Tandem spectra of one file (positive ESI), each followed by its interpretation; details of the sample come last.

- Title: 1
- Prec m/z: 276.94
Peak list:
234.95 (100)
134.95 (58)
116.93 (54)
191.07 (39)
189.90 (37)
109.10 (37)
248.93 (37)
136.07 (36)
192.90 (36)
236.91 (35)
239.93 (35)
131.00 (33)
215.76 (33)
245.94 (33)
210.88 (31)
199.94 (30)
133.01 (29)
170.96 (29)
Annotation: Likely inorganic or metal-containing ion. Retention time: 1.4 min.

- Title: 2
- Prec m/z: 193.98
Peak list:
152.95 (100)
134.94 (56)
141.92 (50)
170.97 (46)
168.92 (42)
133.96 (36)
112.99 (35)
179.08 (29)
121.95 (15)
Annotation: Likely inorganic or metal-containing ion. Retention time: 1.7 min.

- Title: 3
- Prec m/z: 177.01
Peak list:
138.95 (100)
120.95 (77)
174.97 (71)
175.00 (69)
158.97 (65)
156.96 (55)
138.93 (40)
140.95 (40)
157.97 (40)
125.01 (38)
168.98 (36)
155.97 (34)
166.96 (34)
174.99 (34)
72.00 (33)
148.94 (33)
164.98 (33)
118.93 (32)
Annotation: Likely inorganic or metal-containing ion. Retention time: 1.7 min.

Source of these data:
Species named by the depositors: Bryozoan and Tunicates
MS platform: maXis
Preparation in this study: Invertebrate extracts analysed by UPLC-MS/MS on a maXis instrument.
Study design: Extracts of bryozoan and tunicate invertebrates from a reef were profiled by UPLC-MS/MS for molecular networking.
Run details: material: invertebrate extract (bryozoan or tunicate); method: UPLC-MS/MS, maXis
Title: Moorea Reef Invertebrate Interactions UPLC MS/MS
Tags: SILAC, Yeast
Accession: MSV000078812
